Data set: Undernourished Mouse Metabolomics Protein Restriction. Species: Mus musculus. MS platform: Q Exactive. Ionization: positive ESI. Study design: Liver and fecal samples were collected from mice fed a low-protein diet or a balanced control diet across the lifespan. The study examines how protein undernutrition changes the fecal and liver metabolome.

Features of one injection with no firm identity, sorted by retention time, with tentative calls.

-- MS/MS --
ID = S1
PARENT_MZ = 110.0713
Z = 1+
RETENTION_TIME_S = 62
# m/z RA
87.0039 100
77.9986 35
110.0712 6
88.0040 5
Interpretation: The ion is C5H8N3+. A better scan would help confirm this. Some main peaks are unassigned, so the spectrum may be mixed.

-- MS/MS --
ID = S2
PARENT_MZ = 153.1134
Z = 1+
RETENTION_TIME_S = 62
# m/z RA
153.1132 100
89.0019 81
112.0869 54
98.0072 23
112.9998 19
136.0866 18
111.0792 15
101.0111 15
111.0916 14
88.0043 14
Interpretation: Tentative composition C7H13N4+.

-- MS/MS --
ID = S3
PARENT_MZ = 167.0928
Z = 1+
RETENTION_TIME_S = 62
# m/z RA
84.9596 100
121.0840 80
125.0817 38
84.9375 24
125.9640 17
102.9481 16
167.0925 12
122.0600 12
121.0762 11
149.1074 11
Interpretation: Tentative composition C7H11N4O+. A better scan would help confirm this.

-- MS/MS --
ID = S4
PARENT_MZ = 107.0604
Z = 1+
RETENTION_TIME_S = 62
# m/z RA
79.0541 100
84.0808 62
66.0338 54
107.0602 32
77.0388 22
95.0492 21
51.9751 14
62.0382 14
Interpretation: The ion is C6H7N2+.

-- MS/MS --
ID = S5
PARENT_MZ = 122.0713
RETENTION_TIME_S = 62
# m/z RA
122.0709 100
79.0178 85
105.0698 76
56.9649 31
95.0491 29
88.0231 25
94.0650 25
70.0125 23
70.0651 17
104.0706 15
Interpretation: The ion is C6H8N3+. A better scan would help confirm this.

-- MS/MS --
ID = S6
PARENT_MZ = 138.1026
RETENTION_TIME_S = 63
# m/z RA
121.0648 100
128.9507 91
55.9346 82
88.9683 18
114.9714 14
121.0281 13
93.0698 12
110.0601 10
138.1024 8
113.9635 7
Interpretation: Tentative composition C7H12N3+. This spectrum alone may not be enough to confirm it. Some main peaks are unassigned, so the spectrum may be mixed.

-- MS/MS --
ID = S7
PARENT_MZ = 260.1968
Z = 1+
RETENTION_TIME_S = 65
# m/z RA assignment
84.0807 100 C5H10N+
260.1965 27 C12H26N3O3+ (precursor)
129.1021 13 C6H13N2O+
86.0965 8 C5H12N+
243.1695 7 C12H23N2O3+ (NH3 lost)
147.0764 7 C5H11N2O3+
147.1124 6 C6H15N2O2+
Interpretation: [M+H]+ of C12H25N3O3; a weak lead is H-Lys-Leu-OH, CC(C)CC(NC(=O)C(N)CCCCN)C(=O)O or something close to it. Class: Carboxylic acids and derivatives. (p = 0.57).
Possible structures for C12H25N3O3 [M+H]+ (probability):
H-Lys-Leu-OH, CC(C)CC(NC(=O)C(N)CCCCN)C(=O)O 57%
Lysyl-Isoleucine, CCC(C)C(NC(=O)C(N)CCCCN)C(=O)O 4%
none of these 39%

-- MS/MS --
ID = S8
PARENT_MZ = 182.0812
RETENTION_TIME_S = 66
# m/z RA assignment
136.0756 100 C8H10NO+ tyrosine immonium
137.0458 84
123.0439 42 C7H7O2+ (C2H5NO lost)
165.0545 41 C9H9O3+ (NH3 lost)
119.0491 39 C8H7O+ (CH5NO2 lost)
91.0541 28 C7H7+ benzyl/tropylium
147.0439 15 C9H7O2+ (H2O + NH3 lost)
113.9637 14
95.0491 12 C6H7O+ (*c1ccc(O)cc1)
130.9821 5
Interpretation: Likely Tyrosine, NC(Cc1ccc(O)cc1)C(=O)O (C9H11NO3, [M+H]+). (p = 0.88).
Possible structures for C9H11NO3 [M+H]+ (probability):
Tyrosine, NC(Cc1ccc(O)cc1)C(=O)O 88%
none of these 12%

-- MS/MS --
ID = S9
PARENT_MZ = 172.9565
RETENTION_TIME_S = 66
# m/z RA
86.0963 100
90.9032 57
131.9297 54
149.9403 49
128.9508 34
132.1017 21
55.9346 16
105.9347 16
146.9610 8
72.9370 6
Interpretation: Likely inorganic or metal-containing ion. (p = 0.80)

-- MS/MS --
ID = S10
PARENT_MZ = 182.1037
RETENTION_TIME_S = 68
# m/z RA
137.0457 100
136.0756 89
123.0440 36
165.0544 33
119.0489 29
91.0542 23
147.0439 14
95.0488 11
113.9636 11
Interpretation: Losses from the precursor: C2H7N to 137.0457. Fragments with one fitting formula: 137.0457 C5H5N4O+, 136.0756 C8H10NO+, 123.0440 C7H7O2+. Possible markers: 136.0756 (tyrosine immonium). No formula scored well. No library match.

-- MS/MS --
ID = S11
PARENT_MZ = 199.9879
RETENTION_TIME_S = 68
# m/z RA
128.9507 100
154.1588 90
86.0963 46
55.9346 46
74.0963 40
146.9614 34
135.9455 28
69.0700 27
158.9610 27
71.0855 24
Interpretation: Likely inorganic or metal-containing ion. (p = 0.80)

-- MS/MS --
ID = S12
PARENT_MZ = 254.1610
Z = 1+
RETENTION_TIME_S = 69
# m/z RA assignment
195.1127 100 C10H15N2O2+ (CH5N3 lost)
254.1607 92 C11H20N5O2+ (precursor)
167.1178 21 C9H15N2O+ (C2H5N3O lost)
70.0650 14 C4H8N+
125.0709 13 C6H9N2O+
98.0600 13 C5H8NO+
194.1288 10 C10H16N3O+ (CH4N2O lost)
Interpretation: [M+H]+ of C11H19N5O2; a weak lead is Verpacamide A, NC(N)=NCCCC1NC(=O)C2CCCN2C1=O or something close to it. Class: Carboxylic acids and derivatives. (p = 0.60).
Possible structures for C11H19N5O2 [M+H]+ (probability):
Verpacamide A, NC(N)=NCCCC1NC(=O)C2CCCN2C1=O 60%
none of these 40%

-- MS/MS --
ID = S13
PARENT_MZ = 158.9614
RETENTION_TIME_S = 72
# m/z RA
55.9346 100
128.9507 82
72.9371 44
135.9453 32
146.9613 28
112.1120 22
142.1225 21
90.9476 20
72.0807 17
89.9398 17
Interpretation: Likely inorganic or metal-containing ion. (p = 0.80)

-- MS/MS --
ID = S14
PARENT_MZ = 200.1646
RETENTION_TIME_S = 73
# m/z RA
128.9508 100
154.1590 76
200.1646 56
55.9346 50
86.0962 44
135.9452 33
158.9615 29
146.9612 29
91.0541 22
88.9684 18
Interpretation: Tentative composition C11H22NO2+. Some main peaks are unassigned, so the spectrum may be mixed.

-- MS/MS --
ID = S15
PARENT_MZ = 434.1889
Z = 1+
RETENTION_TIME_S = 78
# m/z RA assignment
434.1882 100 C17H32N5O4S2+ (precursor)
127.0866 27 C6H11N2O+
169.0968 26 C8H13N2O2+
72.0807 23 C4H10N+
71.0855 21 C5H11+
85.1010 16 C6H13+
201.0690 15
149.0231 15 C8H5O3+
57.0700 12 C4H9+
112.1121 10 C7H14N+
Interpretation: Tentative composition C17H32N5O4S2+. (p = 0.64)
